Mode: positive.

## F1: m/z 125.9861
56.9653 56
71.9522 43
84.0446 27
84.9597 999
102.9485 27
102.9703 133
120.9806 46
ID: Reads as inorganic or metal-containing ion. Estimated probability 0.80. tR 333 s.

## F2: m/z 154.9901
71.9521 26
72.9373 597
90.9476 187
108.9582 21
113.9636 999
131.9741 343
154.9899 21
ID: Reads as inorganic or metal-containing ion. Estimated probability 0.80. tR 336 s.

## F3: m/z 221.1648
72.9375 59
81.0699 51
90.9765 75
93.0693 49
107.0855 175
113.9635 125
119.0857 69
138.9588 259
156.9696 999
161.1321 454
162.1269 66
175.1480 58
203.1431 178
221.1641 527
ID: Reads as inorganic or metal-containing ion. A better scan would help confirm this. Estimated probability 0.78. tR 343 s.

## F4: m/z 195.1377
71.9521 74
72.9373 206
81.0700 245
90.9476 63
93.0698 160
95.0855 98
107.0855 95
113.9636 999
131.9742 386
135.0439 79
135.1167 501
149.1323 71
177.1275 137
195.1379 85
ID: Losses from the precursor: H2O to 177.1275, C2H4O2 to 135.1167. Likely formula C12H18O2 ([M+H]+, ion C12H19O2+). Much of the strong signal is not assigned to this ion. tR 346 s.

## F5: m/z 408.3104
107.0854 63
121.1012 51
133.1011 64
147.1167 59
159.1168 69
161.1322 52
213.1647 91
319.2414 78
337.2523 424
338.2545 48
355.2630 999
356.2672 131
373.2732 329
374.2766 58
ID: Losses from the precursor: H2O + NH3 to 373.2732. Tentatively 7alpha-hydroxy-3-oxo-5beta-cholan-24-oate, CC(CCC(=O)O)C1CCC2C3C(O)CC4CC(=O)CCC4(C)C3CCC12C or a related isomer (C24H38O4, [M+NH4]+). Estimated probability 0.68. tR 348 s.
Possible structures for C24H38O4 [M+NH4]+ (probability): 0.30 Apocholic acid, CC(CCC(=O)O)C1CCC2=C3CCC4CC(O)CCC4(C)C3CC(O)C21C | 0.12 7alpha-hydroxy-3-oxo-5beta-cholan-24-oate, CC(CCC(=O)O)C1CCC2C3C(O)CC4CC(=O)CCC4(C)C3CCC12C | 0.58 something else

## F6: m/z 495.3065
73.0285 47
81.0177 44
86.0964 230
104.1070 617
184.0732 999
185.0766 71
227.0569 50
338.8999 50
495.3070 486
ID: Low-mass fragments fit 104.1070 C5H14NO+, 86.0964 C5H12N+. Ranked ion formulas (unconfirmed): C26H43N2O7+ (93% of fragment height). tR 348 s.

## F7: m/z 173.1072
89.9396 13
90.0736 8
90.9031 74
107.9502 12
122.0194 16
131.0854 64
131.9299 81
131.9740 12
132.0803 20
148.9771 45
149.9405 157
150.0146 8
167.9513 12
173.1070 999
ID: Reads as inorganic or metal-containing ion. A better scan would help confirm this. Estimated probability 0.78. tR 351 s.

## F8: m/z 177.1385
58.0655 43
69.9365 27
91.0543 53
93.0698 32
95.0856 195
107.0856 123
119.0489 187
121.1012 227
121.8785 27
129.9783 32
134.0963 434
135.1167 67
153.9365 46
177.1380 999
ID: Likely formula C11H16N2 ([M+H]+, ion C11H17N2+). Estimated probability 0.89. tR 354 s.
Possible structures for C11H16N2 [M+H]+ (probability): 0.10 1-(3-Methylphenyl)piperazine, Cc1cccc(N2CCNCC2)c1 | 0.06 1-(4-methylphenyl)piperazine, Cc1ccc(N2CCNCC2)cc1 | 0.04 Ortho-Methylphenylpiperazine, Cc1ccccc1N1CCNCC1 | 0.80 something else

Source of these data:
Sample origin: Rattus
Mass spectrometer: Q Exactive
Study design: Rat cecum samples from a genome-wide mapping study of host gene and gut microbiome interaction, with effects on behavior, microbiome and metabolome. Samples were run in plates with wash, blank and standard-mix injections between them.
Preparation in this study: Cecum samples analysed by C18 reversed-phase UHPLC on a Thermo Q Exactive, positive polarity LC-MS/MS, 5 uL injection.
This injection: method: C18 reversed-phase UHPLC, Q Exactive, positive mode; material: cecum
Data set: SEED - Rat Cecum
